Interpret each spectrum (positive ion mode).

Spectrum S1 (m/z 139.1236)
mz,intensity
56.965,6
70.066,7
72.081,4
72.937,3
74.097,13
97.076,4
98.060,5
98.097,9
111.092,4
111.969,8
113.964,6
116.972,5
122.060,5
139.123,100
Tentative composition C8H15N2+. This scan alone may not settle the call. Retention 191 s.

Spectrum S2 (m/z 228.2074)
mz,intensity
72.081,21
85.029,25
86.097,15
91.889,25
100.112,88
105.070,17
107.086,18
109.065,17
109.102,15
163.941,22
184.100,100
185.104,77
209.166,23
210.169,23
By mass alone: 109.102 C8H13+, 100.112 C6H14N+, 86.097 C5H12N+, 72.081 C4H10N+. Often a marker: 86.097 (leucine or isoleucine immonium); isomers are possible. Retention 192 s.

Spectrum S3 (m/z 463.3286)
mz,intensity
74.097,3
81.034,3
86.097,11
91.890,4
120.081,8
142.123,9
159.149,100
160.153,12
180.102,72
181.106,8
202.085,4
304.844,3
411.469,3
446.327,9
By mass alone: 159.149 C8H19N2O+, 142.123 C8H16NO+, 120.081 C8H10N+, 86.097 C5H12N+. Candidate ion formulas, none certain: C25H43N4O4+ 0.45. Retention 192 s.

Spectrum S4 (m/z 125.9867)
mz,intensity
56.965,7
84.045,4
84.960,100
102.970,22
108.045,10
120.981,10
Likely calcium adduct ion: CaC3H4NO2+. (p = 0.65). Retention 194 s.

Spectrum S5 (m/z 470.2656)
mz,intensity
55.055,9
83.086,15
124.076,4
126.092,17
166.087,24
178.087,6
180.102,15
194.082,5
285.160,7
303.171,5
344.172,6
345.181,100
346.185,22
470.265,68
Tentative composition C26H36N3O5+. May be an in-source fragment. (p = 0.85). Retention 194 s.
Assigned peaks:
- 55.055 C4H7+
- 83.086 C6H11+
- 124.076 C7H10NO+
- 126.092 C7H12NO+
- 166.087 C9H12NO2+
- 178.087 C10H12NO2+
- 180.102 C10H14NO2+
- 194.082 C10H12NO3+
- 285.160 C17H21N2O2+
- 303.171 C17H23N2O3+
- 345.181 C19H25N2O4+
- 470.265 C26H36N3O5+ (precursor)

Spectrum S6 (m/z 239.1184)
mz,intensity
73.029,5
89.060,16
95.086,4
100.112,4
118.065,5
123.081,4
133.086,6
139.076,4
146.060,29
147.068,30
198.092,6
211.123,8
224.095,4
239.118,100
Likely formula C15H14N2O ([M+H]+, ion C15H15N2O+). This scan alone may not settle the call. (p = 0.85). Retention 194 s.
Chance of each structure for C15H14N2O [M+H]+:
- 1-methyl-3-(pyridin-4-ylmethyl)-3H-indol-2-one, CN1C(=O)C(Cc2ccncc2)c2ccccc21, p=0.09
- 1-methyl-3-(pyridin-3-ylmethyl)-3H-indol-2-one, CN1C(=O)C(Cc2cccnc2)c2ccccc21, p=0.03
- something else, p=0.88
Assigned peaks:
- 95.086 C7H11+
- 118.065 C8H8N+
- 123.081 C8H11O+
- 146.060 C9H8NO+ loss of C6H7N
- 147.068 C9H9NO+•
- 198.092 C13H12NO+ loss of C2H3N
- 211.123 C14H15N2+ loss of CO
- 224.095 C14H12N2O+•
- 239.118 C15H15N2O+ (precursor)

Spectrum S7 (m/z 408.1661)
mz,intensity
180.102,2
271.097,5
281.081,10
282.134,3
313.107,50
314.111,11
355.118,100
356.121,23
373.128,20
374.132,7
Tentatively COc1cc(CCC(=O)O)cc(-c2cc(CCC(=O)O)cc(OC)c2O)c1O (C20H22O8, [M+NH4]+). Likely class: Phenylpropanoic acids. (p = 0.64). Retention 197 s.
Chance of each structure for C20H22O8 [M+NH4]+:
- COc1cc(CCC(=O)O)cc(-c2cc(CCC(=O)O)cc(OC)c2O)c1O, p=0.64
- something else, p=0.36
Assigned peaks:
- 271.097 C16H15O4+
- 281.081 C17H13O4+
- 313.107 C18H17O5+ loss of C2H9NO3
- 355.118 C20H19O6+ loss of 2 H2O + NH3
- 373.128 C20H21O7+ loss of H2O + NH3

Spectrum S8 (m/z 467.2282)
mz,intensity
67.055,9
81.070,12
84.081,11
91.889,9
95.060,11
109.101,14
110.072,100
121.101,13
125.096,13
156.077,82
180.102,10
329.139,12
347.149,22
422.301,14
By mass alone: 156.077 C6H10N3O2+, 125.096 C8H13O+, 121.101 C9H13+, 110.072 C5H8N3+, 109.101 C8H13+, 95.060 C5H7N2+, 84.081 C5H10N+, 81.070 C6H9+, 67.055 C5H7+. Often a marker: 110.072 (histidine immonium); isomers are possible. Retention 198 s.

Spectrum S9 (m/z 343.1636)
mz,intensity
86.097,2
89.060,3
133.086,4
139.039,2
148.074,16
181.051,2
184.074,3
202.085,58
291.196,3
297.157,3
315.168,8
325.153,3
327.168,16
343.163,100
Likely formula C17H24N2O4 ([M+Na]+, ion C17H24N2NaO4+). (p = 0.72). Retention 198 s.
Assigned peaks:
- 86.097 C5H12N+
- 148.074 C7H11NNaO+
- 181.051 C9H9O4+
- 184.074 C10H11NNaO+
- 202.085 C10H13NNaO2+
- 297.157 C16H22N2NaO2+ loss of CH2O2
- 315.168 C16H24N2NaO3+ loss of CO
- 325.153 C17H22N2NaO3+ loss of H2O
- 343.163 C17H24N2NaO4+ (precursor)

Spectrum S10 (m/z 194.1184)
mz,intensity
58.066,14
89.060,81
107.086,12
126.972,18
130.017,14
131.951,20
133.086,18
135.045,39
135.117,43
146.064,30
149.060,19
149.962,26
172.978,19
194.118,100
Tentative composition C11H16NO2+. This scan alone may not settle the call. (p = 0.86). Retention 199 s.
Assigned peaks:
- 58.066 C3H8N+
- 107.086 C8H11+ loss of C3H5NO2
- 135.045 C8H7O2+ loss of C3H9N
- 135.117 C10H15+ loss of CHNO2
- 149.060 C9H9O2+ loss of C2H7N
- 194.118 C11H16NO2+ (precursor)

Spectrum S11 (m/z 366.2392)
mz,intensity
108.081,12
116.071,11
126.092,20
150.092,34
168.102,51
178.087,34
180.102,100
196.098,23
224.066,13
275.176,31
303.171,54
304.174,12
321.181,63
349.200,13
Losses from the precursor: C2H7N to 321.181, C3H9NO2 to 275.176. Candidate ion formulas, none certain: C19H32N3O4+ 0.70. Top candidate: [M+H]+ of C19H31N3O4. Assuming C19H32N3O4+: assigned ions: 321.181 C17H25N2O4+, 303.171 C17H23N2O3+, 275.176 C16H23N2O2+, 224.066 C9H10N3O4+, 196.098 C10H14NO3+, 180.102 C10H14NO2+, 178.087 C10H12NO2+, 168.102 C9H14NO2+, 150.092 C9H12NO+, 126.092 C7H12NO+, 116.071 C5H10NO2+, 108.081 C7H10N+. Retention 199 s.

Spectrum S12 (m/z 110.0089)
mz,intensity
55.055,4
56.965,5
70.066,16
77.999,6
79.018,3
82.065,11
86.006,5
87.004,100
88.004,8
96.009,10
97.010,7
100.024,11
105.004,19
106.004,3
Likely magnesium adduct ion: MgC3H4NO2+. (p = 0.94). Retention 199 s.

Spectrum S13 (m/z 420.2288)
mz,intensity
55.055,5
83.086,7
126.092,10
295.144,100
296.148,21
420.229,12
Likely formula C25H29N3O3 ([M+H]+, ion C25H30N3O3+). (p = 0.70). Retention 199 s.
Assigned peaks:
- 55.055 C4H7+
- 83.086 C6H11+
- 126.092 C7H12NO+
- 295.144 C18H19N2O2+
- 420.229 C25H30N3O3+ (precursor)

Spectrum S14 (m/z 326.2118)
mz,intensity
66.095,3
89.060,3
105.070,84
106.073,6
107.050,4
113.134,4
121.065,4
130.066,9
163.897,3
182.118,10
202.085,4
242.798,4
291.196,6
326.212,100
Tentative composition C21H28NO2+. (p = 0.68). Retention 201 s.
Assigned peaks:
- 105.070 C8H9+
- 107.050 C7H7O+
- 121.065 C8H9O+
- 130.066 C9H8N+
- 182.118 C10H16NO2+
- 326.212 C21H28NO2+ (precursor)

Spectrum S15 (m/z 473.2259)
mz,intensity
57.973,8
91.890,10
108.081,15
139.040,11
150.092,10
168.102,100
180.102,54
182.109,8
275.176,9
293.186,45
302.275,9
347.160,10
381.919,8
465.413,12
By mass alone: 150.092 C9H12NO+, 139.040 C7H7O3+, 108.081 C7H10N+. Candidate ion formulas, none certain: C23H34N2NaO7+ 0.10. Retention 207 s.

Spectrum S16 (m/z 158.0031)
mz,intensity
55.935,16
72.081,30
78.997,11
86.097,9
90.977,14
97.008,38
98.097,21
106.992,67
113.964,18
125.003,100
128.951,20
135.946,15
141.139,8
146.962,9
Unknown. Retention 207 s.

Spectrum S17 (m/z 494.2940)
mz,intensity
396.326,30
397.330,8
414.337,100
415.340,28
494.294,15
Likely formula C27H43NO5S ([M+H]+, ion C27H44NO5S+). (p = 0.81). Retention 208 s.
Assigned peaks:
- 396.326 C27H42NO+ loss of H2O4S
- 414.337 C27H44NO2+ loss of SO3
- 494.294 C27H44NO5S+ (precursor)

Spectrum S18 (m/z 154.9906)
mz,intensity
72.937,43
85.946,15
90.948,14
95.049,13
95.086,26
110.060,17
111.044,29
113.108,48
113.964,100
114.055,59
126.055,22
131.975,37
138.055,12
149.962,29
Likely iron adduct ion: FeC4H7N2O+. This scan alone may not settle the call. (p = 0.95). Retention 209 s.

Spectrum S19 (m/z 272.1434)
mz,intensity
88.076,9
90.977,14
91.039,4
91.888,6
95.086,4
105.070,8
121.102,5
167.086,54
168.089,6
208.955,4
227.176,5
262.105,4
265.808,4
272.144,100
By mass alone: 121.102 C9H13+, 105.070 C8H9+, 95.086 C7H11+, 91.039 C3H7O3+, 88.076 C4H10NO+. Candidate ion formulas, none certain: C20H18N+ 0.35. Retention 210 s.

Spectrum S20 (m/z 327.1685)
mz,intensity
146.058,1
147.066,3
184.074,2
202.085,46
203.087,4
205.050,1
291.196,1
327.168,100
Tentative composition C17H24N2NaO3+. (p = 0.69). Retention 211 s.
Assigned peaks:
- 184.074 C10H11NNaO+
- 202.085 C10H13NNaO2+
- 327.168 C17H24N2NaO3+ (precursor)

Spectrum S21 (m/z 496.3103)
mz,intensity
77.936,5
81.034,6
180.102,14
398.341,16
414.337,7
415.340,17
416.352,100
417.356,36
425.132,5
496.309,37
Likely formula C27H45NO5S ([M+H]+, ion C27H46NO5S+). Likely class: Steroids and steroid derivatives. This scan alone may not settle the call. (p = 0.82). Retention 214 s.
Chance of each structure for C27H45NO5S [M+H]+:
- CC1CCC2(NC1)OC1CC3C4CCC5CC(OS(=O)(=O)O)CCC5(C)C4CCC3(C)C1C2C (in silico), p=0.15
- something else, p=0.85
Assigned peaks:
- 81.034 C5H5O+
- 180.102 C10H14NO2+
- 398.341 C27H44NO+ loss of H2O4S
- 414.337 C27H44NO2+ loss of H2O3S
- 416.352 C27H46NO2+ loss of SO3
- 496.309 C27H46NO5S+ (precursor)

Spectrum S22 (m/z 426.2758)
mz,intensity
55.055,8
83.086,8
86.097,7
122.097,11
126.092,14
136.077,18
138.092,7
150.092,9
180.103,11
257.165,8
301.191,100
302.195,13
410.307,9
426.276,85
Tentative composition C25H36N3O3+. (p = 0.69). Retention 214 s.
Assigned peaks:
- 55.055 C4H7+
- 83.086 C6H11+
- 86.097 C5H12N+
- 122.097 C8H12N+
- 126.092 C7H12NO+
- 136.077 C8H10NO+
- 138.092 C8H12NO+
- 150.092 C9H12NO+
- 180.103 C10H14NO2+
- 257.165 C16H21N2O+
- 301.191 C18H25N2O2+
- 426.276 C25H36N3O3+ (precursor)

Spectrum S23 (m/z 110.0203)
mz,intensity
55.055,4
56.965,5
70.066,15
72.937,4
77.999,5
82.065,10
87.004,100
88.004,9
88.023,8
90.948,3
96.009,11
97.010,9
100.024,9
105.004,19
Likely magnesium adduct ion: MgC2H4N3O+. (p = 0.91). Retention 215 s.

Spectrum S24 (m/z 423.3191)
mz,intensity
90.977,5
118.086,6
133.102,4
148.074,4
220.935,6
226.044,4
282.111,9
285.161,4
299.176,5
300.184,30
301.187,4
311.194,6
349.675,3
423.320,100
Ion formula C22H44N2NaO4+; adduct and structure open. Another ion of the same compound would help confirm this. Retention 218 s.

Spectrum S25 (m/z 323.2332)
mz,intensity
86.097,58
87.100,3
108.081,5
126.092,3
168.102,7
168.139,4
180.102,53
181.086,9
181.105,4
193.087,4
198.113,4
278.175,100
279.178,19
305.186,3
Losses from the precursor: C2H7N to 278.175. Candidate ion formulas, none certain: C18H31N2O3+ 0.58. Top candidate: [M+H]+ of C18H30N2O3. Assuming C18H31N2O3+: main product ions: 278.175 C16H24NO3+, 181.086 C10H13O3+, 180.102 C10H14NO2+, 168.139 C10H18NO+, 168.102 C9H14NO2+, 108.081 C7H10N+, 86.097 C5H12N+. Retention 219 s.

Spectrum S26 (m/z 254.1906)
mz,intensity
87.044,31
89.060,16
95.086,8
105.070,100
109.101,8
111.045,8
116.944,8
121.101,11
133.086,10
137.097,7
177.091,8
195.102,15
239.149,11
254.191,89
Tentative composition C18H24N+. Likely class: Benzene and substituted derivatives. (p = 0.84). Retention 219 s.
Assigned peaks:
- 95.086 C7H11+
- 105.070 C8H9+
- 109.101 C8H13+
- 121.101 C9H13+
- 254.191 C18H24N+ (precursor)

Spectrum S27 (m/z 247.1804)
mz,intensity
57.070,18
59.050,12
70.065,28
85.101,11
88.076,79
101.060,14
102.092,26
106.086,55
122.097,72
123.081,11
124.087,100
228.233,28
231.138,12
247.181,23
Tentative composition C15H23N2O+. This scan alone may not settle the call. (p = 0.73). Retention 220 s.
Assigned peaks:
- 57.070 C4H9+
- 59.050 C3H7O+
- 70.065 C4H8N+
- 85.101 C6H13+
- 88.076 C4H10NO+
- 102.092 C5H12NO+
- 122.097 C8H12N+
- 123.081 C8H11O+
- 247.181 C15H23N2O+ (precursor)

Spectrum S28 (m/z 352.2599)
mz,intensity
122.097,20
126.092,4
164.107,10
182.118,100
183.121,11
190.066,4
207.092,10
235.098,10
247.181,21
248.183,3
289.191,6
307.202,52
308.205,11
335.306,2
Tentative composition C19H34N3O3+. (p = 0.82). Retention 220 s.
Assigned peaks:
- 122.097 C8H12N+
- 164.107 C10H14NO+
- 182.118 C10H16NO2+
- 247.181 C15H23N2O+
- 289.191 C17H25N2O2+ loss of C2H9NO
- 307.202 C17H27N2O3+ loss of C2H7N

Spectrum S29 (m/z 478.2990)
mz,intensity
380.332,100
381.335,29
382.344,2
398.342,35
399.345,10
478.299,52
Tentative composition C27H44NO4S+. Likely class: Steroids and steroid derivatives. (p = 0.63). Retention 221 s.
Assigned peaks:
- 380.332 C27H42N+ loss of H2O4S
- 398.342 C27H44NO+ loss of SO3
- 478.299 C27H44NO4S+ (precursor)

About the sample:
Organism: Homo sapiens
Mass spectrometer: Q Exactive
Preparation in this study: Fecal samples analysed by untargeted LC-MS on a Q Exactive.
Sample metadata: clinical group: inflammatory bowel disease; material: feces
Data set: IBD Stool Samples Metabolomics
Accession: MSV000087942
